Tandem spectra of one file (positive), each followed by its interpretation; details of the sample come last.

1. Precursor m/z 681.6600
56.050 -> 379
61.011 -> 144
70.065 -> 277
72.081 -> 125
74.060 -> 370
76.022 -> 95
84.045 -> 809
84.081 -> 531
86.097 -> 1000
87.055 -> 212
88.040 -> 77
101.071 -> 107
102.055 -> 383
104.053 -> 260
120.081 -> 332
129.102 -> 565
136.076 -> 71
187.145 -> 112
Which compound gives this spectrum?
By mass alone: 136.076 C8H10NO+, 129.102 C6H13N2O+, 120.081 C8H10N+, 102.055 C4H8NO2+, 101.071 C4H9N2O+, 88.040 C3H6NO2+, 87.055 C3H7N2O+, 86.097 C5H12N+, 84.081 C5H10N+, 84.045 C4H6NO+, 74.060 C3H8NO+, 72.081 C4H10N+, 70.065 C4H8N+, 56.050 C3H6N+. Commonly read as 120.081 (phenylalanine immonium), 86.097 (leucine or isoleucine immonium), 84.081 (lysine or pipecolate immonium), though other structures fit. No confident formula. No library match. Retention 4.2 min.

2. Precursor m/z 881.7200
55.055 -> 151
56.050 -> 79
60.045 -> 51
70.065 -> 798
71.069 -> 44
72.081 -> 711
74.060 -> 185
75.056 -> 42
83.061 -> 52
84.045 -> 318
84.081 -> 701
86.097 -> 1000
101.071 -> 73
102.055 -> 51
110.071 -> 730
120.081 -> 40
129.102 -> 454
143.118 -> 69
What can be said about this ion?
By mass alone: 129.102 C6H13N2O+, 110.071 C5H8N3+, 102.055 C4H8NO2+, 101.071 C4H9N2O+, 86.097 C5H12N+, 84.081 C5H10N+, 84.045 C4H6NO+, 83.061 C4H7N2+, 74.060 C3H8NO+, 72.081 C4H10N+, 70.065 C4H8N+, 60.045 C2H6NO+, 56.050 C3H6N+, 55.055 C4H7+. Commonly read as 110.071 (histidine immonium), 86.097 (leucine or isoleucine immonium), 84.081 (lysine or pipecolate immonium), though other structures fit. No confident formula. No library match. Retention 3.9 min.

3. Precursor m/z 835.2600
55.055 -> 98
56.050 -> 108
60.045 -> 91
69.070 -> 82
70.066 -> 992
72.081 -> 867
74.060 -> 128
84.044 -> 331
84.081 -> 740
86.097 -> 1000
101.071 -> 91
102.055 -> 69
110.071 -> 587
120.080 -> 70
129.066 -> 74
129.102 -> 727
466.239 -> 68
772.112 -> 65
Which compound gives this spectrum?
By mass alone: 129.102 C6H13N2O+, 129.066 C5H9N2O2+, 120.080 C8H10N+, 110.071 C5H8N3+, 102.055 C4H8NO2+, 101.071 C4H9N2O+, 86.097 C5H12N+, 84.081 C5H10N+, 84.044 C4H6NO+, 74.060 C3H8NO+, 72.081 C4H10N+, 70.066 C4H8N+, 69.070 C5H9+, 60.045 C2H6NO+, 56.050 C3H6N+, 55.055 C4H7+. Commonly read as 110.071 (histidine immonium), 86.097 (leucine or isoleucine immonium), 84.081 (lysine or pipecolate immonium), though other structures fit. No confident formula. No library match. Retention 3.8 min.

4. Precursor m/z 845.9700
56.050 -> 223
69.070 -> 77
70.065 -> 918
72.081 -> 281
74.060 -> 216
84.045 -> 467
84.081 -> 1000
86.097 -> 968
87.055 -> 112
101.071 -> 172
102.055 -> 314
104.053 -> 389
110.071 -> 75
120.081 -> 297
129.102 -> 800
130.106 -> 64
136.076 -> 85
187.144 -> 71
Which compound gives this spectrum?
By mass alone: 136.076 C8H10NO+, 129.102 C6H13N2O+, 120.081 C8H10N+, 110.071 C5H8N3+, 102.055 C4H8NO2+, 101.071 C4H9N2O+, 87.055 C3H7N2O+, 86.097 C5H12N+, 84.081 C5H10N+, 84.045 C4H6NO+, 74.060 C3H8NO+, 72.081 C4H10N+, 70.065 C4H8N+, 69.070 C5H9+, 56.050 C3H6N+. Commonly read as 120.081 (phenylalanine immonium), 86.097 (leucine or isoleucine immonium), 84.081 (lysine or pipecolate immonium), though other structures fit. No confident formula. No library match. Retention 4.3 min.

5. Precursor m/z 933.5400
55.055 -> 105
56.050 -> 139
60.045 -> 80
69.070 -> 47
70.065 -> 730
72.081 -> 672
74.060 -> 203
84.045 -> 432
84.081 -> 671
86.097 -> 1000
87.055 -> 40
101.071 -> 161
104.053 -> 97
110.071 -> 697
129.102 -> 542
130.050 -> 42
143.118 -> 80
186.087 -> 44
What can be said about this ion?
C42H74N10NaO12+; most likely C21H37N5O6 as [2M+Na]+. No structure assigned. Another ion of the same compound would help confirm this. Retention 3.8 min.
Fragment ions: 186.087 C7H12N3O3+; 143.118 C7H15N2O+; 130.050 C5H8NO3+; 129.102 C6H13N2O+; 110.071 C5H8N3+; 101.071 C4H9N2O+; 87.055 C3H7N2O+; 86.097 C5H12N+; 84.081 C5H10N+; 84.045 C4H6NO+; 74.060 C3H8NO+; 72.081 C4H10N+; 70.065 C4H8N+; 69.070 C5H9+; 60.045 C2H6NO+; 56.050 C3H6N+; 55.055 C4H7+

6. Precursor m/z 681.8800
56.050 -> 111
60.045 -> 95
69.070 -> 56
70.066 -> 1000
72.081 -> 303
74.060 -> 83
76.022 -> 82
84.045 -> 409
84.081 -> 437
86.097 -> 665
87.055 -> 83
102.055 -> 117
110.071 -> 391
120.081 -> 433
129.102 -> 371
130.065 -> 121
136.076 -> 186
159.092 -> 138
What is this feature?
By mass alone: 159.092 C10H11N2+, 136.076 C8H10NO+, 130.065 C9H8N+, 129.102 C6H13N2O+, 120.081 C8H10N+, 110.071 C5H8N3+, 102.055 C4H8NO2+, 87.055 C3H7N2O+, 86.097 C5H12N+, 84.081 C5H10N+, 84.045 C4H6NO+, 74.060 C3H8NO+, 72.081 C4H10N+, 70.066 C4H8N+, 69.070 C5H9+, 60.045 C2H6NO+, 56.050 C3H6N+. Commonly read as 136.076 (tyrosine immonium), 120.081 (phenylalanine immonium), 110.071 (histidine immonium), though other structures fit. No confident formula. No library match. Retention 4.6 min.

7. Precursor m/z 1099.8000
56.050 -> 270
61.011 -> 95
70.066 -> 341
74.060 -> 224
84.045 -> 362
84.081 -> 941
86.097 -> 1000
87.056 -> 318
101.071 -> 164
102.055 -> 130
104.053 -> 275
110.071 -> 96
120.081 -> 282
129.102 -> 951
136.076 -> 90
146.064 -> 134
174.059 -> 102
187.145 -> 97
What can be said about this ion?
By mass alone: 136.076 C8H10NO+, 129.102 C6H13N2O+, 120.081 C8H10N+, 110.071 C5H8N3+, 102.055 C4H8NO2+, 101.071 C4H9N2O+, 87.056 C3H7N2O+, 86.097 C5H12N+, 84.081 C5H10N+, 84.045 C4H6NO+, 74.060 C3H8NO+, 70.066 C4H8N+, 56.050 C3H6N+. Commonly read as 120.081 (phenylalanine immonium), 86.097 (leucine or isoleucine immonium), 84.081 (lysine or pipecolate immonium), though other structures fit. No confident formula. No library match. Retention 4.3 min.

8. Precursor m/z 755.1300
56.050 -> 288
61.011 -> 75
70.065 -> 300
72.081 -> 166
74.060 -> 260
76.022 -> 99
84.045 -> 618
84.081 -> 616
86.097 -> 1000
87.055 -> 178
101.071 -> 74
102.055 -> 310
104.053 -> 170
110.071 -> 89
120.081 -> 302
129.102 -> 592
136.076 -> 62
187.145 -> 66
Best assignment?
By mass alone: 136.076 C8H10NO+, 129.102 C6H13N2O+, 120.081 C8H10N+, 110.071 C5H8N3+, 102.055 C4H8NO2+, 101.071 C4H9N2O+, 87.055 C3H7N2O+, 86.097 C5H12N+, 84.081 C5H10N+, 84.045 C4H6NO+, 74.060 C3H8NO+, 72.081 C4H10N+, 70.065 C4H8N+, 56.050 C3H6N+. Commonly read as 120.081 (phenylalanine immonium), 86.097 (leucine or isoleucine immonium), 84.081 (lysine or pipecolate immonium), though other structures fit. No confident formula. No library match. Retention 4.0 min.

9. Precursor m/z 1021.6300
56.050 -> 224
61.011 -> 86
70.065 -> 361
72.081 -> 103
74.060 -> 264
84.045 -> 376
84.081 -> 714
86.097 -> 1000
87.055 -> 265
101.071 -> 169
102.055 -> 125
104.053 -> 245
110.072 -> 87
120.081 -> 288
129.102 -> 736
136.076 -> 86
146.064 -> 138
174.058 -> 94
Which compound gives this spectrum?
By mass alone: 136.076 C8H10NO+, 129.102 C6H13N2O+, 120.081 C8H10N+, 110.072 C5H8N3+, 102.055 C4H8NO2+, 101.071 C4H9N2O+, 87.055 C3H7N2O+, 86.097 C5H12N+, 84.081 C5H10N+, 84.045 C4H6NO+, 74.060 C3H8NO+, 72.081 C4H10N+, 70.065 C4H8N+, 56.050 C3H6N+. Commonly read as 120.081 (phenylalanine immonium), 86.097 (leucine or isoleucine immonium), 84.081 (lysine or pipecolate immonium), though other structures fit. No confident formula. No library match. Retention 4.3 min.

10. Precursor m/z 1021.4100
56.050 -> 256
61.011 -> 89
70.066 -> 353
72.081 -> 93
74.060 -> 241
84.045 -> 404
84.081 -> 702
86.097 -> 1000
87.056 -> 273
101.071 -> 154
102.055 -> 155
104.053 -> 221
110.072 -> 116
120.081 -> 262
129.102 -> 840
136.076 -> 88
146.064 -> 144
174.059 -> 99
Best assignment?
By mass alone: 136.076 C8H10NO+, 129.102 C6H13N2O+, 120.081 C8H10N+, 102.055 C4H8NO2+, 101.071 C4H9N2O+, 87.056 C3H7N2O+, 86.097 C5H12N+, 84.081 C5H10N+, 84.045 C4H6NO+, 74.060 C3H8NO+, 72.081 C4H10N+, 70.066 C4H8N+, 56.050 C3H6N+. Commonly read as 120.081 (phenylalanine immonium), 86.097 (leucine or isoleucine immonium), 84.081 (lysine or pipecolate immonium), though other structures fit. No confident formula. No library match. Retention 4.4 min.

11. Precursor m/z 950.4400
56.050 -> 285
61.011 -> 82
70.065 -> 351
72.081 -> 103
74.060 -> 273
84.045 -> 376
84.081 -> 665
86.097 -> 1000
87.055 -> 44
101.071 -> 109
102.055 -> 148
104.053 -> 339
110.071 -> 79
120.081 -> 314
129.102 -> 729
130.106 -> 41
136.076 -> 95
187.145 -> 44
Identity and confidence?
By mass alone: 136.076 C8H10NO+, 129.102 C6H13N2O+, 120.081 C8H10N+, 110.071 C5H8N3+, 102.055 C4H8NO2+, 101.071 C4H9N2O+, 86.097 C5H12N+, 84.081 C5H10N+, 84.045 C4H6NO+, 74.060 C3H8NO+, 72.081 C4H10N+, 70.065 C4H8N+, 56.050 C3H6N+. Commonly read as 120.081 (phenylalanine immonium), 86.097 (leucine or isoleucine immonium), 84.081 (lysine or pipecolate immonium), though other structures fit. No confident formula. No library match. Retention 4.0 min.

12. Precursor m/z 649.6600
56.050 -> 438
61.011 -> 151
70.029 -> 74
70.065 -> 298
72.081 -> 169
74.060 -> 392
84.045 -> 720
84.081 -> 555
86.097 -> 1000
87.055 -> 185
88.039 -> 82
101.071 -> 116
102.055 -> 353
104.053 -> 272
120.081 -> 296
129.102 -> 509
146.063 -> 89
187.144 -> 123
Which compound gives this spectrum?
By mass alone: 129.102 C6H13N2O+, 120.081 C8H10N+, 102.055 C4H8NO2+, 101.071 C4H9N2O+, 88.039 C3H6NO2+, 87.055 C3H7N2O+, 86.097 C5H12N+, 84.081 C5H10N+, 84.045 C4H6NO+, 74.060 C3H8NO+, 72.081 C4H10N+, 70.065 C4H8N+, 70.029 C3H4NO+, 56.050 C3H6N+. Commonly read as 120.081 (phenylalanine immonium), 86.097 (leucine or isoleucine immonium), 84.081 (lysine or pipecolate immonium), though other structures fit. Candidate ion formulas, none certain: C42H85N2O2+, score 0.35. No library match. Retention 4.1 min.

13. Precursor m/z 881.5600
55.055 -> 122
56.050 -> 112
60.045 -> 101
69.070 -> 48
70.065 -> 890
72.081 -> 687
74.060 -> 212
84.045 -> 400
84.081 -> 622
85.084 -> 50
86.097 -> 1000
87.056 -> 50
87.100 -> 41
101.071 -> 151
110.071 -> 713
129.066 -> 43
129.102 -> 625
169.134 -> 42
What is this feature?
By mass alone: 129.102 C6H13N2O+, 110.071 C5H8N3+, 101.071 C4H9N2O+, 86.097 C5H12N+, 84.081 C5H10N+, 84.045 C4H6NO+, 74.060 C3H8NO+, 72.081 C4H10N+, 70.065 C4H8N+, 60.045 C2H6NO+, 56.050 C3H6N+, 55.055 C4H7+. Commonly read as 110.071 (histidine immonium), 86.097 (leucine or isoleucine immonium), 84.081 (lysine or pipecolate immonium), though other structures fit. No confident formula. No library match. Retention 3.7 min.

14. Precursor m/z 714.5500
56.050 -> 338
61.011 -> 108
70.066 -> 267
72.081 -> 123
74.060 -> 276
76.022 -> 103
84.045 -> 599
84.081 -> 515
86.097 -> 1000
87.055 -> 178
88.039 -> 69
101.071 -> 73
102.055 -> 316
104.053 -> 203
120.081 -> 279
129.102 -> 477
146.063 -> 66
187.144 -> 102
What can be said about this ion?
By mass alone: 129.102 C6H13N2O+, 120.081 C8H10N+, 102.055 C4H8NO2+, 101.071 C4H9N2O+, 88.039 C3H6NO2+, 87.055 C3H7N2O+, 86.097 C5H12N+, 84.081 C5H10N+, 84.045 C4H6NO+, 74.060 C3H8NO+, 72.081 C4H10N+, 70.066 C4H8N+, 56.050 C3H6N+. Commonly read as 120.081 (phenylalanine immonium), 86.097 (leucine or isoleucine immonium), 84.081 (lysine or pipecolate immonium), though other structures fit. No confident formula. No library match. Retention 4.2 min.

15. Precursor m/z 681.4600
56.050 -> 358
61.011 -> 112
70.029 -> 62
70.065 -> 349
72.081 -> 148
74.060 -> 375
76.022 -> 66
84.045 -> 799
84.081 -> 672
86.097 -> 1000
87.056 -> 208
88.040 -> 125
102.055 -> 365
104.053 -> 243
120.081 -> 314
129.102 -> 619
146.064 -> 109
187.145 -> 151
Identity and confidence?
By mass alone: 129.102 C6H13N2O+, 120.081 C8H10N+, 102.055 C4H8NO2+, 88.040 C3H6NO2+, 87.056 C3H7N2O+, 86.097 C5H12N+, 84.081 C5H10N+, 84.045 C4H6NO+, 74.060 C3H8NO+, 72.081 C4H10N+, 70.065 C4H8N+, 70.029 C3H4NO+, 56.050 C3H6N+. Commonly read as 120.081 (phenylalanine immonium), 86.097 (leucine or isoleucine immonium), 84.081 (lysine or pipecolate immonium), though other structures fit. No confident formula. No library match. Retention 4.3 min.

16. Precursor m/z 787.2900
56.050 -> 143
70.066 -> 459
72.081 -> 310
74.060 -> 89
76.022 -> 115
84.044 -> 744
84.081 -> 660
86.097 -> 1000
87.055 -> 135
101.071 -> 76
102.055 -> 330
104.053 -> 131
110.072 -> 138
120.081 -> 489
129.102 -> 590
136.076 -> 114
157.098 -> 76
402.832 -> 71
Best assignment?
By mass alone: 136.076 C8H10NO+, 129.102 C6H13N2O+, 120.081 C8H10N+, 110.072 C5H8N3+, 102.055 C4H8NO2+, 101.071 C4H9N2O+, 87.055 C3H7N2O+, 86.097 C5H12N+, 84.081 C5H10N+, 84.044 C4H6NO+, 74.060 C3H8NO+, 72.081 C4H10N+, 70.066 C4H8N+, 56.050 C3H6N+. Commonly read as 120.081 (phenylalanine immonium), 86.097 (leucine or isoleucine immonium), 84.081 (lysine or pipecolate immonium), though other structures fit. No confident formula. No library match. Retention 4.0 min.

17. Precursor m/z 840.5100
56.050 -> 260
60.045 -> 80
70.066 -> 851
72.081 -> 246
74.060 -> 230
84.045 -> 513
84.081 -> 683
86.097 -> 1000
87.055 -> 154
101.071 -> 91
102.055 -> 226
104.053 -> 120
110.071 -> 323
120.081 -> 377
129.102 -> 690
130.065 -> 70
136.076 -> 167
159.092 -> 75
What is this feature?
By mass alone: 159.092 C10H11N2+, 136.076 C8H10NO+, 130.065 C9H8N+, 129.102 C6H13N2O+, 120.081 C8H10N+, 110.071 C5H8N3+, 102.055 C4H8NO2+, 101.071 C4H9N2O+, 87.055 C3H7N2O+, 86.097 C5H12N+, 84.081 C5H10N+, 84.045 C4H6NO+, 74.060 C3H8NO+, 72.081 C4H10N+, 70.066 C4H8N+, 60.045 C2H6NO+, 56.050 C3H6N+. Commonly read as 136.076 (tyrosine immonium), 120.081 (phenylalanine immonium), 110.071 (histidine immonium), though other structures fit. No confident formula. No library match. Retention 4.5 min.

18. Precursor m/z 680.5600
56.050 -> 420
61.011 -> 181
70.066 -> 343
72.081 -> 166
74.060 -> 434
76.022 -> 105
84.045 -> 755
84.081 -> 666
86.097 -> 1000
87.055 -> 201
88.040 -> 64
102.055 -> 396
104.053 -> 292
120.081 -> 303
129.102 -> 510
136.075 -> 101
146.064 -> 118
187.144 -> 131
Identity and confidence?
By mass alone: 129.102 C6H13N2O+, 120.081 C8H10N+, 102.055 C4H8NO2+, 88.040 C3H6NO2+, 87.055 C3H7N2O+, 86.097 C5H12N+, 84.081 C5H10N+, 84.045 C4H6NO+, 74.060 C3H8NO+, 72.081 C4H10N+, 70.066 C4H8N+, 56.050 C3H6N+. Commonly read as 120.081 (phenylalanine immonium), 86.097 (leucine or isoleucine immonium), 84.081 (lysine or pipecolate immonium), though other structures fit. No confident formula. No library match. Retention 4.4 min.

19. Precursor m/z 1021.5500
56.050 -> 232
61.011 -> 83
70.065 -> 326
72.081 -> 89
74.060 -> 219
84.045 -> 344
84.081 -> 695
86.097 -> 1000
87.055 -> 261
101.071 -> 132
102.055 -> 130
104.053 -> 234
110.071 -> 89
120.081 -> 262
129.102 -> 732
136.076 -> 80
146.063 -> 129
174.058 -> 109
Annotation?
By mass alone: 136.076 C8H10NO+, 129.102 C6H13N2O+, 120.081 C8H10N+, 110.071 C5H8N3+, 102.055 C4H8NO2+, 101.071 C4H9N2O+, 87.055 C3H7N2O+, 86.097 C5H12N+, 84.081 C5H10N+, 84.045 C4H6NO+, 74.060 C3H8NO+, 72.081 C4H10N+, 70.065 C4H8N+, 56.050 C3H6N+. Commonly read as 120.081 (phenylalanine immonium), 86.097 (leucine or isoleucine immonium), 84.081 (lysine or pipecolate immonium), though other structures fit. No confident formula. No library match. Retention 4.1 min.

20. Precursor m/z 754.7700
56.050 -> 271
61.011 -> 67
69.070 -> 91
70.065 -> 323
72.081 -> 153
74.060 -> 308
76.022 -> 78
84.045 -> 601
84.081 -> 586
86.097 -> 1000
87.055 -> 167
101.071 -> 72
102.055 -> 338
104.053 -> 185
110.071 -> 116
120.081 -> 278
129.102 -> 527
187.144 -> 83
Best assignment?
By mass alone: 129.102 C6H13N2O+, 120.081 C8H10N+, 110.071 C5H8N3+, 102.055 C4H8NO2+, 101.071 C4H9N2O+, 87.055 C3H7N2O+, 86.097 C5H12N+, 84.081 C5H10N+, 84.045 C4H6NO+, 74.060 C3H8NO+, 72.081 C4H10N+, 70.065 C4H8N+, 69.070 C5H9+, 56.050 C3H6N+. Commonly read as 120.081 (phenylalanine immonium), 86.097 (leucine or isoleucine immonium), 84.081 (lysine or pipecolate immonium), though other structures fit. No confident formula. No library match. Retention 4.0 min.

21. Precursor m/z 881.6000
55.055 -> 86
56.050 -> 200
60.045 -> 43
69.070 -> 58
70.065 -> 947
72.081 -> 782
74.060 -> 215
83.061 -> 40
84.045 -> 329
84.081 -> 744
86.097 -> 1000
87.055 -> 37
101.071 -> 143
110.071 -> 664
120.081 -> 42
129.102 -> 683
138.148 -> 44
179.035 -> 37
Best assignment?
By mass alone: 129.102 C6H13N2O+, 110.071 C5H8N3+, 101.071 C4H9N2O+, 86.097 C5H12N+, 84.081 C5H10N+, 84.045 C4H6NO+, 74.060 C3H8NO+, 72.081 C4H10N+, 70.065 C4H8N+, 69.070 C5H9+, 56.050 C3H6N+, 55.055 C4H7+. Commonly read as 110.071 (histidine immonium), 86.097 (leucine or isoleucine immonium), 84.081 (lysine or pipecolate immonium), though other structures fit. No confident formula. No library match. Retention 4.0 min.

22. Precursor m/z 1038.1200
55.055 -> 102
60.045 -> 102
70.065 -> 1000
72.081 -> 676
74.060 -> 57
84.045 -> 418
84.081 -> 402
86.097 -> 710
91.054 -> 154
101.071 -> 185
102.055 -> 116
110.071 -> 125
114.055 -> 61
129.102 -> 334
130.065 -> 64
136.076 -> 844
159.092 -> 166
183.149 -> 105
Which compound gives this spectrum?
By mass alone: 159.092 C10H11N2+, 136.076 C8H10NO+, 130.065 C9H8N+, 129.102 C6H13N2O+, 114.055 C5H8NO2+, 110.071 C5H8N3+, 102.055 C4H8NO2+, 101.071 C4H9N2O+, 91.054 C7H7+, 86.097 C5H12N+, 84.081 C5H10N+, 84.045 C4H6NO+, 74.060 C3H8NO+, 72.081 C4H10N+, 70.065 C4H8N+, 60.045 C2H6NO+, 55.055 C4H7+. Commonly read as 159.092 (tryptophan immonium), 136.076 (tyrosine immonium), 91.054 (benzyl or tropylium), though other structures fit. No confident formula. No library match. Retention 4.2 min.

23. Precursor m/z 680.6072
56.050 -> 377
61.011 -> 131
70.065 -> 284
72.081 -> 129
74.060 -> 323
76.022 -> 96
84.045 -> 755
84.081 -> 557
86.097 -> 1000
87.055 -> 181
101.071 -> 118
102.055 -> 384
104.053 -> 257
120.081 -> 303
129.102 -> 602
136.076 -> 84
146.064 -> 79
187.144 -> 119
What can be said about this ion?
By mass alone: 136.076 C8H10NO+, 129.102 C6H13N2O+, 120.081 C8H10N+, 102.055 C4H8NO2+, 101.071 C4H9N2O+, 87.055 C3H7N2O+, 86.097 C5H12N+, 84.081 C5H10N+, 84.045 C4H6NO+, 74.060 C3H8NO+, 72.081 C4H10N+, 70.065 C4H8N+, 56.050 C3H6N+. Commonly read as 120.081 (phenylalanine immonium), 86.097 (leucine or isoleucine immonium), 84.081 (lysine or pipecolate immonium), though other structures fit. No confident formula. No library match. Retention 4.1 min.

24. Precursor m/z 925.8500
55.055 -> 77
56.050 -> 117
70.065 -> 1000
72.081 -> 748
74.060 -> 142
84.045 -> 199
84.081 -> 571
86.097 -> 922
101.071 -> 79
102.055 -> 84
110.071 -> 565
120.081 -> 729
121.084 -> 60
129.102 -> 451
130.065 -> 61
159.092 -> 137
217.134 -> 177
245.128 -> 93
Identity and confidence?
By mass alone: 159.092 C10H11N2+, 130.065 C9H8N+, 129.102 C6H13N2O+, 120.081 C8H10N+, 110.071 C5H8N3+, 102.055 C4H8NO2+, 101.071 C4H9N2O+, 86.097 C5H12N+, 84.081 C5H10N+, 84.045 C4H6NO+, 74.060 C3H8NO+, 72.081 C4H10N+, 70.065 C4H8N+, 56.050 C3H6N+, 55.055 C4H7+. Commonly read as 120.081 (phenylalanine immonium), 110.071 (histidine immonium), 86.097 (leucine or isoleucine immonium), though other structures fit. No confident formula. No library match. Retention 4.6 min.

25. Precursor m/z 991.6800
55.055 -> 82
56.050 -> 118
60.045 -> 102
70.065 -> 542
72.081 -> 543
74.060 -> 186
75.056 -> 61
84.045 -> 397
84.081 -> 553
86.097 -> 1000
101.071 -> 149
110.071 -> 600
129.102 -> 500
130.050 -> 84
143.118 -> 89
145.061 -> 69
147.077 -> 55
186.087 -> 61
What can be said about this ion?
By mass alone: 147.077 C5H11N2O3+, 145.061 C5H9N2O3+, 143.118 C7H15N2O+, 130.050 C5H8NO3+, 129.102 C6H13N2O+, 110.071 C5H8N3+, 101.071 C4H9N2O+, 86.097 C5H12N+, 84.081 C5H10N+, 84.045 C4H6NO+, 75.056 C2H7N2O+, 74.060 C3H8NO+, 72.081 C4H10N+, 70.065 C4H8N+, 60.045 C2H6NO+, 56.050 C3H6N+, 55.055 C4H7+. Commonly read as 110.071 (histidine immonium), 86.097 (leucine or isoleucine immonium), 84.081 (lysine or pipecolate immonium), though other structures fit. No confident formula. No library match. Retention 3.6 min.

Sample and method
Species: Mus musculus
Instrument: Q Exactive
Study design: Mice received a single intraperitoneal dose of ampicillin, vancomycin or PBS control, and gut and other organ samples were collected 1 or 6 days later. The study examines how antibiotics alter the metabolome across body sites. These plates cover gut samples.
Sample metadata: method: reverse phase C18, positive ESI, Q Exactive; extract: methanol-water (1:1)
Study: ABX 3D Mouse Plates 1-16
